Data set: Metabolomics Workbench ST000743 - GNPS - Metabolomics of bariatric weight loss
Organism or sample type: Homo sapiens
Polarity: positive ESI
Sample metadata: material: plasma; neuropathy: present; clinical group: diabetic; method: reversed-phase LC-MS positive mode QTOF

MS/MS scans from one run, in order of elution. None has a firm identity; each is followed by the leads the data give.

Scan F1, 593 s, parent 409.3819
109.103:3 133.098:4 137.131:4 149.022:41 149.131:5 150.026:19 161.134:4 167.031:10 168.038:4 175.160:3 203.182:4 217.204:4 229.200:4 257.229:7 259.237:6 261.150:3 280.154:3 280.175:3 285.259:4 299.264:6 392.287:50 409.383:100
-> Ion formula probably C30H49+. This spectrum alone may not be enough to confirm it. Much of the strong signal is not assigned to this ion.

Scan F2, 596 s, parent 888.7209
88.113:1 277.216:1 313.273:2 339.289:1 575.503:6 577.518:100 589.480:3 601.521:2 603.533:3 615.497:6[C37H68NaO5+] 853.730:2 871.737:27
-> Ion formula probably C52H99NNaO8+. Another ion of the same compound would help confirm this.

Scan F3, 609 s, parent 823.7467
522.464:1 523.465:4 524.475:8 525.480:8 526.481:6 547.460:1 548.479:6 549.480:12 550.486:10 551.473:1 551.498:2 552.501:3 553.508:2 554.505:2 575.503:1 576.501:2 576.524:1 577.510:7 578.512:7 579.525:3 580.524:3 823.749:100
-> Ion formula probably C50H99N2O6+. Another ion of the same compound would help confirm this.

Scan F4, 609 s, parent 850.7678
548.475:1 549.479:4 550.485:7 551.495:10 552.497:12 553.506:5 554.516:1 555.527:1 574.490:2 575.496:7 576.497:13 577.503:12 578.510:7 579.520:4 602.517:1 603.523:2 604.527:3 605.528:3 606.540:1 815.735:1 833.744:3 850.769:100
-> No formula scored well. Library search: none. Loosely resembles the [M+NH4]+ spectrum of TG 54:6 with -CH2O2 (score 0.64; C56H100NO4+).

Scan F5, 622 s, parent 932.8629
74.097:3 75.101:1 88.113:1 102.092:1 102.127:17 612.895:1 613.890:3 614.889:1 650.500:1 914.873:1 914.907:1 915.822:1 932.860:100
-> Ion formula probably C59H114NO6+. This scan alone may not settle the call.

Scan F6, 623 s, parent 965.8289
59.063:4 601.523:2 603.528:1[C34H71N2O6+] 864.771:1 880.741:30[C56H98NO6+ (C5H11N lost)] 883.770:2[C57H103O6+ (C4H6N2 lost)] 905.718:1 905.748:5[C58H99NO6+•] 905.789:1[C60H105O5+ (CH4N2O lost)] 907.758:3[C58H101NO6+•] 921.768:1 948.823:1 948.860:1 965.824:100[precursor]
-> Ion formula probably C61H109N2O6+. Another ion of the same compound would help confirm this.

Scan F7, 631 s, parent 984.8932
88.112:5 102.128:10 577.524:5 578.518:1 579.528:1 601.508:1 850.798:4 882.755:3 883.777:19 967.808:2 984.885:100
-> Fragments with one fitting formula: 102.128 C6H16N+, 88.112 C5H14N+. No formula scored well. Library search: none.

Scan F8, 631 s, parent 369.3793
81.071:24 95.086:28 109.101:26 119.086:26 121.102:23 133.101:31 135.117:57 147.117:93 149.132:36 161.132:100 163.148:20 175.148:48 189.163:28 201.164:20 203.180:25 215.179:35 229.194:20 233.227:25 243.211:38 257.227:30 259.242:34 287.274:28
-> Fragments with one fitting formula: 163.148 C12H19+, 161.132 C12H17+, 149.132 C11H17+, 147.117 C11H15+, 135.117 C10H15+, 133.101 C10H13+, 121.102 C9H13+, 119.086 C9H11+, 109.101 C8H13+, 95.086 C7H11+. No formula scored well. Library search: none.

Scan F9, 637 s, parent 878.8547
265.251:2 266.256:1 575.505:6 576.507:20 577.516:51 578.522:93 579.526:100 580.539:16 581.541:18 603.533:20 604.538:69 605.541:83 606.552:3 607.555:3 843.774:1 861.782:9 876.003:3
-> Ion formula probably C56H112NO5+.

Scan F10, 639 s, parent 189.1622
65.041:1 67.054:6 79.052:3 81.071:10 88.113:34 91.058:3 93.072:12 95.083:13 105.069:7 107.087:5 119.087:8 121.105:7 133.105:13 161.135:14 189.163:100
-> Fragments with one fitting formula: 105.069 C8H9+, 67.054 C5H7+. No formula scored well. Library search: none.

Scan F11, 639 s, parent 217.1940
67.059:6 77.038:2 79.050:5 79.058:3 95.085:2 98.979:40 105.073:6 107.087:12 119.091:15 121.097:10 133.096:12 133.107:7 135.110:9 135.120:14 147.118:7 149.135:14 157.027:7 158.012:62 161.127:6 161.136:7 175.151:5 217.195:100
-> Ion formula probably C16H25+. This spectrum alone may not be enough to confirm it.

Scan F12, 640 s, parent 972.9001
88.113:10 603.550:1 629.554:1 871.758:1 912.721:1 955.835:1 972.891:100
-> Ion formula probably C62H118NO6+. Likely class: Glycerolipids. This scan alone may not settle the call.

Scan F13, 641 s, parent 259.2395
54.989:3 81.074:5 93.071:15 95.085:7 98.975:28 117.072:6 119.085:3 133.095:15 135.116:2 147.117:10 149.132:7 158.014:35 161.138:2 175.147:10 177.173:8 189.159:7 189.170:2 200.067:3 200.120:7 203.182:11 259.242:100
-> Fragments with one fitting formula: 149.132 C11H17+, 95.085 C7H11+. No formula scored well. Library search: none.

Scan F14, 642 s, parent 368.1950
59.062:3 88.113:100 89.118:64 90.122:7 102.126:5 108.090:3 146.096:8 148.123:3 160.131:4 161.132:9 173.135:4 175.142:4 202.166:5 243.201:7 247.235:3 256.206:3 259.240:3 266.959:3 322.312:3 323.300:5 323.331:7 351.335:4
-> Fragments with one fitting formula: 161.132 C12H17+, 146.096 C10H12N+, 88.113 C5H14N+. No formula scored well. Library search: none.

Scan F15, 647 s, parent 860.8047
537.510:9 537.535:3 559.504:7[C37H67O3+] 561.527:72 563.539:93[C37H71O3+] 565.560:22 573.483:12 575.494:22 577.503:4 577.553:4[C38H73O3+] 587.480:4 587.542:100[C39H71O3+] 589.544:16[C38H71NO3+•] 601.518:28 603.522:5 603.545:10 759.576:8 825.760:6 843.785:44 843.861:5 857.764:4 858.055:6
-> Ion formula probably C55H106NO5+.

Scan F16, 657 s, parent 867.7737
579.535:50[C37H71O4+] 580.538:100
-> Ion formula probably C55H104NaO5+.

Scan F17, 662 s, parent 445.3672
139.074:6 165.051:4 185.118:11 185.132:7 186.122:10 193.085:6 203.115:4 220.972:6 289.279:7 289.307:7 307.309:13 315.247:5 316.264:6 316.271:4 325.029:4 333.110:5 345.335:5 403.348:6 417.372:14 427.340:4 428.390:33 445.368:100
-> Ion formula probably C29H49O3+. This spectrum alone may not be enough to confirm it.

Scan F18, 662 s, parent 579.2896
301.141:100[C16H22NaO4+] 579.293:20[precursor]
-> Ion formula probably C32H44NaO8+. This scan alone may not settle the call.

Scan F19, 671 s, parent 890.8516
563.548:1 565.558:1 575.506:7 577.519:2 589.554:13[C39H73O3+] 591.565:54 592.544:1 593.587:37[C39H77O3+] 603.533:9 605.544:3 605.574:1 617.588:32[C41H77O3+] 619.602:5[C41H79O3+] 645.621:5[C43H81O3+] 673.637:1 808.570:1 841.862:1 855.868:1 873.825:9[C57H109O5+ (NH3 lost)] 873.881:2 873.940:1 890.848:100[precursor]
-> Ion formula C57H112NO5+; adduct and structure open.

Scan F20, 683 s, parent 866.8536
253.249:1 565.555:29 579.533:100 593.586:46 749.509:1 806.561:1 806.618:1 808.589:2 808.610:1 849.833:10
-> Ion formula probably C55H112NO5+. This scan alone may not settle the call.

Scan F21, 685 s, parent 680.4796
439.197:3 495.268:13[C30H40O4P+] 551.330:21[C34H48O4P+] 607.394:20[C38H56O4P+ (C4H11N lost)] 663.456:100[C42H64O4P+ (NH3 lost)] 680.479:13[precursor]
-> Likely Tris(2,4-di-tert-butylphenyl)phosphate, CC(C)(C)c1ccc(OP(=O)(Oc2ccc(C(C)(C)C)cc2C(C)(C)C)Oc2ccc(C(C)(C)C)cc2C(C)(C)C)c(C(C)(C)C)c1 or a close isomer (C42H63O4P, [M+NH4]+).
Chance of each structure for C42H63O4P [M+NH4]+: Tris(2,4-di-tert-butylphenyl)phosphate, CC(C)(C)c1ccc(OP(=O)(Oc2ccc(C(C)(C)C)cc2C(C)(C)C)Oc2ccc(C(C)(C)C)cc2C(C)(C)C)c(C(C)(C)C)c1: 36%; tris(3,5-ditert-butylphenyl) phosphate, CC(C)(C)c1cc(OP(=O)(Oc2cc(C(C)(C)C)cc(C(C)(C)C)c2)Oc2cc(C(C)(C)C)cc(C(C)(C)C)c2)cc(C(C)(C)C)c1: 4%; other: 60%

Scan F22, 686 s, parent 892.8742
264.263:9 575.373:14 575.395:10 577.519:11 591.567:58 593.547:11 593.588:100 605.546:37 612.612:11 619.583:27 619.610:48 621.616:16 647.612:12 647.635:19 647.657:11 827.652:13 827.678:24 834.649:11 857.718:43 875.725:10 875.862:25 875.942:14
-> Ion formula C57H114NO5+; adduct and structure open. This scan alone may not settle the call.
